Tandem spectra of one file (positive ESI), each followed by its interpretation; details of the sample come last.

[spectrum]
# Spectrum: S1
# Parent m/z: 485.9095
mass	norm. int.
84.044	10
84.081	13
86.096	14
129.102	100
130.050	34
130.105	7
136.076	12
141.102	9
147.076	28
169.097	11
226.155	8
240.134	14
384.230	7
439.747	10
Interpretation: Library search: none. No formula scored well. By mass alone: 86.096 C5H12N+, 84.081 C5H10N+. Retention time: 3.1 min.

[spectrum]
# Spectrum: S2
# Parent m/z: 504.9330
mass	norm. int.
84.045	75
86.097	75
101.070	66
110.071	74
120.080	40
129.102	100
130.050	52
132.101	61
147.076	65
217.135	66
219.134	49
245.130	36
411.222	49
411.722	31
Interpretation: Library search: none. No formula scored well. By mass alone: 101.070 C4H9N2O+, 86.097 C5H12N+, 84.045 C4H6NO+. Retention time: 3.1 min.

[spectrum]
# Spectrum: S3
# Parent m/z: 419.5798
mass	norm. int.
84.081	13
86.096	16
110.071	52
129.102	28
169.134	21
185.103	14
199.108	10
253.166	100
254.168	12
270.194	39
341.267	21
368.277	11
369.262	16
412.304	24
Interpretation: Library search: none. No formula scored well. By mass alone: 86.096 C5H12N+, 84.081 C5H10N+. Retention time: 3.1 min.

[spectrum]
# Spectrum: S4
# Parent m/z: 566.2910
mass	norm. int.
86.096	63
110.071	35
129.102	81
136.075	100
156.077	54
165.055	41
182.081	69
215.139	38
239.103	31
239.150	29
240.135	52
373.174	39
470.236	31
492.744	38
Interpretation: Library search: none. No formula scored well. By mass alone: 86.096 C5H12N+. Retention time: 3.1 min.

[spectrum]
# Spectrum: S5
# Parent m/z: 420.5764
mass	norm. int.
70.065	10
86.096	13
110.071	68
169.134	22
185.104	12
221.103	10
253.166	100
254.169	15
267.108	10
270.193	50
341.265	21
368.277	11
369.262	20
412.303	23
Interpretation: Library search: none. No formula scored well. By mass alone: 86.096 C5H12N+, 70.065 C4H8N+. Retention time: 3.1 min.

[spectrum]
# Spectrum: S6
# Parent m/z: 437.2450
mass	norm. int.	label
86.097	11	C5H12N+
116.070	28	C5H10NO2+
129.102	17
136.076	100	C8H10NO+
137.078	12
147.044	18	C9H7O2+
197.128	11	C10H17N2O2+
202.087	23
204.103	10
234.112	11
243.134	9
247.109	9	C10H19N2O3S+
257.150	30
279.134	47	C11H23N2O4S+
Interpretation: Tentative composition C18H37N4O6S+. This ion alone may not settle the call. Confidence 0.52. Retention time: 3.1 min.

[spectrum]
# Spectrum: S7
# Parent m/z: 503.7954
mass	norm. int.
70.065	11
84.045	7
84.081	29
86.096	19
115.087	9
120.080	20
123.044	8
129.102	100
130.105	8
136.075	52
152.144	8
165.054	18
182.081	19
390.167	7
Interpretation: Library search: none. No formula scored well. By mass alone: 152.144 C10H18N+, 115.087 C5H11N2O+, 86.096 C5H12N+, 84.081 C5H10N+, 84.045 C4H6NO+, 70.065 C4H8N+. Retention time: 3.1 min.

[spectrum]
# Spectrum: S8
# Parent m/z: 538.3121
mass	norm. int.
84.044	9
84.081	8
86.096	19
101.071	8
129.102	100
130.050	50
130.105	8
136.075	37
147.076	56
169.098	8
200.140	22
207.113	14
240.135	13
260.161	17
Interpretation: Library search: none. No formula scored well. By mass alone: 101.071 C4H9N2O+, 86.096 C5H12N+, 84.081 C5H10N+, 84.044 C4H6NO+. Retention time: 3.1 min.

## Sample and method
Organism or sample type: Mus musculus
Acquired on: impact
Preparation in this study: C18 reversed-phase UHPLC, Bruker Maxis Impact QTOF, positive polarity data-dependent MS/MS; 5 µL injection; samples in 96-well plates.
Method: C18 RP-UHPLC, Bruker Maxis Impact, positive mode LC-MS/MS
